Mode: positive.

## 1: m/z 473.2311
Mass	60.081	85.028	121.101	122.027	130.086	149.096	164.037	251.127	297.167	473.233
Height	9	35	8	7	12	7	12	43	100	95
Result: Tentative composition C22H37N2O7S+. Retention 10.9 min.
Structure candidates for C22H36N2O7S [M+H]+, most likely first: CCC=CCC=CC(CC(=O)OC(CC(=O)[O-])C[N+](C)(C)C)SCC(NC(C)=O)C(=O)O (in silico) (0.13); something else (0.87)
Assigned peaks: 473.233 C22H37N2O7S+ (precursor); 297.167 C20H25S+; 251.127 C14H19O4+; 164.037 C5H10NO3S+; 149.096 C10H13O+; 130.086 C6H12NO2+; 122.027 C3H8NO2S+; 121.101 C9H13+; 85.028 C4H5O2+; 60.081 C3H10N+

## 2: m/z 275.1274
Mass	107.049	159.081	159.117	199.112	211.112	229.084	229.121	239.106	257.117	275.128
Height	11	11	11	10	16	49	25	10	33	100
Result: Ion formula C16H19O4+; adduct and structure open. Retention 10.9 min.
Assigned peaks: 275.128 C16H19O4+ (precursor); 257.117 C16H17O3+ (H2O lost); 239.106 C16H15O2+ (2 H2O lost); 211.112 C15H15O+ (CH2O2 + H2O lost); 199.112 C14H15O+ (C2H4O3 lost); 159.117 C12H15+; 159.081 C11H11O+; 107.049 C7H7O+

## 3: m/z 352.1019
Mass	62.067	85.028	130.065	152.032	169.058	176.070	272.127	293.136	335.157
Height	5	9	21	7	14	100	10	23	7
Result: Mass differences fit C6H8O6 to 176.070. Tentative formulas, best first: C16H18NO8+, score 0.67. If C16H18NO8+: fragment formulas: 176.070 C10H10NO2+, 85.028 C4H5O2+. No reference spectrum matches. Retention 11.0 min.

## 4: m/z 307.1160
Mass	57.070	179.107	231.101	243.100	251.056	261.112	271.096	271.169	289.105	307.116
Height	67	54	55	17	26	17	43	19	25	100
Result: Mass differences fit H2O to 289.105, 2 H2O to 271.096, CH2O2 to 261.112, CH2O2 + H2O to 243.100. By mass alone: 57.070 C4H9+. Tentative formulas, best first: C15H16N4NaO2+, score 0.16. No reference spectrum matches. Retention 11.0 min.

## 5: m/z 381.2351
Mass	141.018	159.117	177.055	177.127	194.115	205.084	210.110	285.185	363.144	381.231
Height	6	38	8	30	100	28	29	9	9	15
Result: By mass alone: 159.117 C12H15+. Formula: undetermined. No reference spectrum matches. Retention 11.0 min.

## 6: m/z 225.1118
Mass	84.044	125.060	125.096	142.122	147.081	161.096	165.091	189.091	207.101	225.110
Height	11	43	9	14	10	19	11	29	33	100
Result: Mass differences fit H2O to 207.101, 2 H2O to 189.091, C2H4O2 to 165.091, CH2O2 + H2O to 161.096. By mass alone: 125.096 C8H13O+, 125.060 C7H9O2+. Formula: undetermined. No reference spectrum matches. Retention 11.0 min.

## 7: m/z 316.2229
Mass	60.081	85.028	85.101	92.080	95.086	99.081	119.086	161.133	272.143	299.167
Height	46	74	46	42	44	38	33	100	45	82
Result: By mass alone: 161.133 C12H17+, 99.081 C6H11O+, 95.086 C7H11+, 85.101 C6H13+, 85.028 C4H5O2+, 60.081 C3H10N+. Often a marker: 85.028 (the acylcarnitine marker); isomers are possible. Formula: undetermined. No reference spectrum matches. Retention 11.1 min.

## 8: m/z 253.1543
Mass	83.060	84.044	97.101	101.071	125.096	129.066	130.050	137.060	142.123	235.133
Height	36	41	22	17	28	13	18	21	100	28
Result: Tentative composition C13H21N2O3+. Retention 11.1 min.
Assigned peaks: 142.123 C8H16NO+; 137.060 C8H9O2+; 130.050 C5H8NO3+; 129.066 C5H9N2O2+; 125.096 C8H13O+; 101.071 C4H9N2O+; 97.101 C7H13+; 84.044 C4H6NO+; 83.060 C4H7N2+

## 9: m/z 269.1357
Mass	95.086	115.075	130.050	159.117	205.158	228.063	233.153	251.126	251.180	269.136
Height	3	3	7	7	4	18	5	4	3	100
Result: Mass differences fit H2O to 251.126. By mass alone: 159.117 C12H15+, 115.075 C6H11O2+, 95.086 C7H11+. Formula: undetermined. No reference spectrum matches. Retention 11.1 min.

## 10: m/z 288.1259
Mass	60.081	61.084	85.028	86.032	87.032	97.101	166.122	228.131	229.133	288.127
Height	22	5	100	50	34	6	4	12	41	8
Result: By mass alone: 97.101 C7H13+, 85.028 C4H5O2+, 60.081 C3H10N+. Often a marker: 85.028 (the acylcarnitine marker); isomers are possible. Formula: undetermined. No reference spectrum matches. Retention 11.1 min.

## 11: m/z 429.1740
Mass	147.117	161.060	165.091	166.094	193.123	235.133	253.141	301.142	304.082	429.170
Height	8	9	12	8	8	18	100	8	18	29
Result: By mass alone: 165.091 C10H13O2+, 147.117 C11H15+. Tentative formulas, best first: C19H26N4NaO6+, score 0.10. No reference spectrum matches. Retention 11.1 min.

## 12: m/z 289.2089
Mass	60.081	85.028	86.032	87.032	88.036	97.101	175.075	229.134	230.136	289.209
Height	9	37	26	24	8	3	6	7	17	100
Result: Mass differences fit C3H9N to 230.136. By mass alone: 85.028 C4H5O2+, 60.081 C3H10N+. Often a marker: 85.028 (the acylcarnitine marker); isomers are possible. Formula: undetermined. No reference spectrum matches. Retention 11.1 min.

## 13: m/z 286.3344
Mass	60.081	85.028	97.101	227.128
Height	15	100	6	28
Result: By mass alone: 85.028 C4H5O2+, 60.081 C3H10N+. Often a marker: 85.028 (the acylcarnitine marker); isomers are possible. Formula: undetermined. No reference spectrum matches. Retention 11.1 min.

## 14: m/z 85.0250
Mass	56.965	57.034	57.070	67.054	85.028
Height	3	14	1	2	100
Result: Formula: undetermined. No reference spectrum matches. Retention 11.1 min.

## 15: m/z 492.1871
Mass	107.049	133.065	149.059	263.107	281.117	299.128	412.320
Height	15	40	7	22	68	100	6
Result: [M+NH4]+ of C24H26O10; a weak lead is Enterolactone 3''-glucuronide, O=C1OCC(Cc2cccc(OC3OC(C(=O)O)C(O)C(O)C3O)c2)C1Cc1cccc(O)c1 or something close to it. Class: Lignan glycosides. Retention 11.2 min.
Structure candidates for C24H26O10 [M+NH4]+, most likely first: Enterolactone 3''-glucuronide, O=C1OCC(Cc2cccc(OC3OC(C(=O)O)C(O)C(O)C3O)c2)C1Cc1cccc(O)c1 (0.26); Enterolactone 3'-glucuronide, O=C1OCC(Cc2cccc(O)c2)C1Cc1cccc(OC2OC(C(=O)O)C(O)C(O)C2O)c1 (0.24); something else (0.50)
Assigned peaks: 299.128 C18H19O4+; 281.117 C18H17O3+; 263.107 C18H15O2+; 149.059 C9H9O2+; 133.065 C9H9O+; 107.049 C7H7O+

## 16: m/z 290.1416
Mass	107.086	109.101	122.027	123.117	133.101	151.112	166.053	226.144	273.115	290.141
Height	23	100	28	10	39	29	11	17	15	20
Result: Ion C13H24NO4S+, likely [M+H]+ of C13H23NO4S; structure open. Class: Carboxylic acids and derivatives. Retention 11.2 min.
Assigned peaks: 290.141 C13H24NO4S+ (precursor); 273.115 C13H21O4S+ (NH3 lost); 226.144 C12H20NO3+ (CH4OS lost); 166.053 C5H12NO3S+; 151.112 C10H15O+; 133.101 C10H13+; 123.117 C9H15+; 122.027 C3H8NO2S+; 109.101 C8H13+; 107.086 C8H11+

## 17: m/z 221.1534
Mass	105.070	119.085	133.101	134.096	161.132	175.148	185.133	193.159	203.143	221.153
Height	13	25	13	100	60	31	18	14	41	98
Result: Ion formula C14H21O2+; adduct and structure open. Retention 11.3 min.
Structure candidates for C14H20O2 [M+H]+, most likely first: 2-[3]-ladderane ethanoic acid, O=C(O)CC1CCC2C(C1)C1C3CCC3C21 (0.10); something else (0.90)
Assigned peaks: 221.153 C14H21O2+ (precursor); 203.143 C14H19O+ (H2O lost); 193.159 C13H21O+ (CO lost); 185.133 C14H17+ (2 H2O lost); 175.148 C13H19+ (CH2O2 lost); 161.132 C12H17+ (C2H4O2 lost); 133.101 C10H13+ (C4H8O2 lost); 119.085 C9H11+; 105.070 C8H9+

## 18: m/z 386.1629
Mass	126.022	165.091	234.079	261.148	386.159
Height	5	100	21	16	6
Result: [M+H]+ of C18H27NO6S; best candidate, uncertain: alpha-CEHC taurine, Cc1c(C)c2c(c(C)c1O)CCC(C)(CCC(=O)NCCS(=O)(=O)O)O2. Retention 11.3 min.
Structure candidates for C18H27NO6S [M+H]+, most likely first: alpha-CEHC taurine, Cc1c(C)c2c(c(C)c1O)CCC(C)(CCC(=O)NCCS(=O)(=O)O)O2 (0.67); something else (0.33)
Assigned peaks: 386.159 C18H28NO6S+ (precursor); 261.148 C16H21O3+; 234.079 C9H16NO4S+; 165.091 C10H13O2+; 126.022 C2H8NO3S+

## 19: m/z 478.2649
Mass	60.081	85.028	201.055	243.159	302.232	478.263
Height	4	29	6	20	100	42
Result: Mass differences fit C6H8O6 to 302.232. By mass alone: 85.028 C4H5O2+. Often a marker: 85.028 (the acylcarnitine marker); isomers are possible. Formula: undetermined. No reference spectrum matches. Retention 11.3 min.

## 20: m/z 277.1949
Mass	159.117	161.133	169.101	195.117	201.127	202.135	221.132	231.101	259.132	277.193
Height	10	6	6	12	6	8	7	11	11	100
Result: Mass differences fit C4H8 to 221.132. By mass alone: 169.101 C13H13+, 161.133 C12H17+, 159.117 C12H15+. Formula: undetermined. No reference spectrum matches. Retention 11.3 min.

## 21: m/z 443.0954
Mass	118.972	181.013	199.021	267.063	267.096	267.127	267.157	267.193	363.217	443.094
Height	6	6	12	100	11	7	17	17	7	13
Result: Tentative composition C20H20NaO10+. Another ion of the same compound would help confirm this. Retention 11.3 min.
Assigned peaks: 443.094 C20H20NaO10+ (precursor); 267.063 C14H12NaO4+; 199.021 C6H8NaO6+; 181.013 C8H5O5+

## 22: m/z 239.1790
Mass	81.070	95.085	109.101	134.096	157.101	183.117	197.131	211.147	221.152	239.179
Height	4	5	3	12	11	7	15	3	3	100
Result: Ion formula C18H23+; adduct and structure open. Another ion of the same compound would help confirm this. Retention 11.4 min.
Assigned peaks: 239.179 C18H23+ (precursor); 211.147 C16H19+ (C2H4 lost); 183.117 C14H15+ (C4H8 lost); 157.101 C12H13+ (C6H10 lost); 109.101 C8H13+; 95.085 C7H11+; 81.070 C6H9+

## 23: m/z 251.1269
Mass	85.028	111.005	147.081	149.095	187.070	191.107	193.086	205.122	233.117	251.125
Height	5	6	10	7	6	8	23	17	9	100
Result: Mass differences fit H2O to 233.117, CH2O2 to 205.122, C2H4O2 to 191.107. Tentative formulas, best first: C14H19O4+, score 0.89. Top candidate: [M+H]+ of C14H18O4. If C14H19O4+: assigned ions: 233.117 C14H17O3+, 205.122 C13H17O2+, 193.086 C11H13O3+, 191.107 C12H15O2+, 149.095 C10H13O+, 147.081 C10H11O+, 85.028 C4H5O2+. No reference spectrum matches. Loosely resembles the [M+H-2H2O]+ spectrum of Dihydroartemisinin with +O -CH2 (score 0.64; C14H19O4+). Retention 11.4 min.

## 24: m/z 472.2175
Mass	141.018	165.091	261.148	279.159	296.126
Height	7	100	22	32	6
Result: Likely alpha-CEHC glucuronide, Cc1c(C)c2c(c(C)c1OC1OC(C(=O)O)C(O)C(O)C1O)CCC(C)(CCC(=O)O)O2 or a close isomer (C22H30O10, [M+NH4]+). Class: Organooxygen compounds. Retention 11.4 min.
Structure candidates for C22H30O10 [M+NH4]+, most likely first: alpha-CEHC glucuronide, Cc1c(C)c2c(c(C)c1OC1OC(C(=O)O)C(O)C(O)C1O)CCC(C)(CCC(=O)O)O2 (0.18); something else (0.82)
Assigned peaks: 279.159 C16H23O4+; 261.148 C16H21O3+; 165.091 C10H13O2+; 141.018 C6H5O4+

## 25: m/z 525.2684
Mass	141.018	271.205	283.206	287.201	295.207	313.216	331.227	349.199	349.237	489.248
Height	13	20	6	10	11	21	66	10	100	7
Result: Ion C27H41O10+, likely [M+H]+ of C27H40O10; structure open. Class: Steroids and steroid derivatives. Retention 11.4 min.
Structure candidates for C27H42O11 [M+H-H2O]+, most likely first: Cortolone-3-glucuronide, CC12CC(OC3OC(C(=O)O)C(O)C(O)C3O)CCC1CCC1C2C(=O)CC2(C)C1CCC2(O)C(O)CO (0.10); something else (0.90)
Assigned peaks: 489.248 C27H37O8+ (2 H2O lost); 349.237 C21H33O4+; 331.227 C21H31O3+; 313.216 C21H29O2+; 287.201 C19H27O2+; 283.206 C20H27O+; 271.205 C19H27O+; 141.018 C6H5O4+

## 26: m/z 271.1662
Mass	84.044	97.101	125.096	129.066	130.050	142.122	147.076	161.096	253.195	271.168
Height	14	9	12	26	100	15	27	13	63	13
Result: Tentatively the lipid FA 8:1 amide of glutamine (C13H22N2O4, [M+H]+). Retention 11.4 min.
Assigned peaks: 271.168 C13H23N2O4+ (precursor); 161.096 C11H13O+; 147.076 C5H11N2O3+; 142.122 C8H16NO+; 130.050 C5H8NO3+; 129.066 C5H9N2O2+; 125.096 C8H13O+; 97.101 C7H13+; 84.044 C4H6NO+

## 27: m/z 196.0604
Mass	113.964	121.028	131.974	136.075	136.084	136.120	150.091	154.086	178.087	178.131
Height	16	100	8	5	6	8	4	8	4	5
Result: Tentative composition C9H10NO4+. The call may need more than this one scan. Retention 11.4 min.
Assigned peaks: 121.028 C7H5O2+ (C2H5NO2 lost)

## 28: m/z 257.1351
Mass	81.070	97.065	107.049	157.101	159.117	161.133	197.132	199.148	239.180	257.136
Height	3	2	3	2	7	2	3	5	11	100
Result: By mass alone: 159.117 C12H15+, 157.101 C12H13+, 81.070 C6H9+. Formula: undetermined. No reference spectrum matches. Retention 11.4 min.

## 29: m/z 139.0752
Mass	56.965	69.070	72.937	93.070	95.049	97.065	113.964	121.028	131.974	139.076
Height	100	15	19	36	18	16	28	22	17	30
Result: Ion formula C8H11O2+; adduct and structure open. Retention 11.5 min.

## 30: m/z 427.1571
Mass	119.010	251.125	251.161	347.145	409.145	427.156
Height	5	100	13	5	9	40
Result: Ion C18H28NaO10+, likely [M+Na]+ of C18H28O10; structure open. Retention 11.5 min.
Assigned peaks: 427.156 C18H28NaO10+ (precursor); 409.145 C18H26NaO9+ (H2O lost); 347.145 C17H24NaO6+ (CH4O4 lost); 251.161 C13H24NaO3+; 251.125 C12H20NaO4+; 119.010 C5H4NaO2+

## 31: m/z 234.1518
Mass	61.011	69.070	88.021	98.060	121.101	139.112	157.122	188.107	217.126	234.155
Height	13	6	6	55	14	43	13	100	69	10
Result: Mass differences fit NH3 to 217.126. By mass alone: 157.122 C9H17O2+, 69.070 C5H9+. Formula: undetermined. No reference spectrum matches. Retention 11.6 min.

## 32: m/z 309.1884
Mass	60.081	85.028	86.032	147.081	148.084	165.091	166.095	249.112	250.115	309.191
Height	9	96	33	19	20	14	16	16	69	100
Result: Ion formula C17H26NO4+; adduct and structure open. The selected precursor is its M+1 isotope peak. Retention 11.6 min.

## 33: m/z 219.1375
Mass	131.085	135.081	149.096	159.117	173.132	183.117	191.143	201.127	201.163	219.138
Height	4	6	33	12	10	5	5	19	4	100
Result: Ion formula C14H19O2+; adduct and structure open. This scan alone may not settle the call. Retention 11.6 min.
Assigned peaks: 219.138 C14H19O2+ (precursor); 201.127 C14H17O+ (H2O lost); 191.143 C13H19O+ (CO lost); 183.117 C14H15+ (2 H2O lost); 173.132 C13H17+ (CH2O2 lost); 159.117 C12H15+ (C2H4O2 lost); 149.096 C10H13O+ (C4H6O lost); 135.081 C9H11O+ (C5H8O lost); 131.085 C10H11+ (C4H8O2 lost)

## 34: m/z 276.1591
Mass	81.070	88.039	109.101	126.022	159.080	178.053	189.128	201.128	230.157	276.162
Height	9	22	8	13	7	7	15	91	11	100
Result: Mass differences fit C2H5NO2 to 201.128. Tentative formulas, best first: C16H22NO3+, score 0.92. Top candidate: [M+H]+ of C16H21NO3. If C16H22NO3+: fragments: 201.128 C14H17O+, 189.128 C13H17O+, 159.080 C11H11O+, 109.101 C8H13+, 88.039 C3H6NO2+, 81.070 C6H9+. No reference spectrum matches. Retention 11.6 min.

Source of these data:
Species: Homo sapiens
Sample: method: LC-MS/MS positive, data-dependent MS2 setting IE1; treatment: nonsmokers; material: urine
Dataset: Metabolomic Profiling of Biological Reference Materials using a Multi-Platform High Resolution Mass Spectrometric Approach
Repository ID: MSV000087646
